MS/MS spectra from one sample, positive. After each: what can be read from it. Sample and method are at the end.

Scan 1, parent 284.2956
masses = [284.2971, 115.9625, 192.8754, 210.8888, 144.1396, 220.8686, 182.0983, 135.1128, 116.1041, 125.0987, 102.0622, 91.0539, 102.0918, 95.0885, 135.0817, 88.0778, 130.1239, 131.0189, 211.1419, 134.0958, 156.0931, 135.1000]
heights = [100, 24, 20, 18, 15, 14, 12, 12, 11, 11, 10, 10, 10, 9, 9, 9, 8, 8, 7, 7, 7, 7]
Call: Tentative composition C18H38NO+. A better scan would help confirm this. Some main peaks are unassigned, so the spectrum may be mixed. RT 531 s.

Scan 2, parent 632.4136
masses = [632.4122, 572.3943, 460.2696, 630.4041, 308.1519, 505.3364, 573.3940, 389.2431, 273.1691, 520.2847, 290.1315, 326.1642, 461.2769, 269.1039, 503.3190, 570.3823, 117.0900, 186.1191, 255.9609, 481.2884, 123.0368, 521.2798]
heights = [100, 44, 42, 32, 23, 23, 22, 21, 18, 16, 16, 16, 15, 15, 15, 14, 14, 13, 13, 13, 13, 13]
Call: Tentative composition C34H59NNaO8+. A better scan would help confirm this. (p = 0.73). RT 524 s.
Peak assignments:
  632.4122 precursor
  520.2847 C26H43NNaO8+ loss of C8H16
  460.2696 C24H39NNaO6+ loss of C10H20O2
  308.1519 C16H22NO5+
  269.1039 C13H17O6+
  117.0900 C6H13O2+

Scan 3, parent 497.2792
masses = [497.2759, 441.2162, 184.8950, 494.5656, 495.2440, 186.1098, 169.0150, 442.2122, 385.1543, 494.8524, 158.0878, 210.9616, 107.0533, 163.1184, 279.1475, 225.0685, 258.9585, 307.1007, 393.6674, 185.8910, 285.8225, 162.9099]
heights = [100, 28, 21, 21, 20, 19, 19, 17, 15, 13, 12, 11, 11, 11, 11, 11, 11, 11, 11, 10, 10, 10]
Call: Tentative composition C28H43NaO4P+. This ion alone may not settle the call. Some main peaks are unassigned, so the spectrum may be mixed. RT 542 s.

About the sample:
Source given for the study: environmental samples
Instrument: maXis
Preparation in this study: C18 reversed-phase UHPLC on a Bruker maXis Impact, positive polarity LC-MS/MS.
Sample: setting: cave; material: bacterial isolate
Dataset: Cave Bacteria Metabolic Profiling
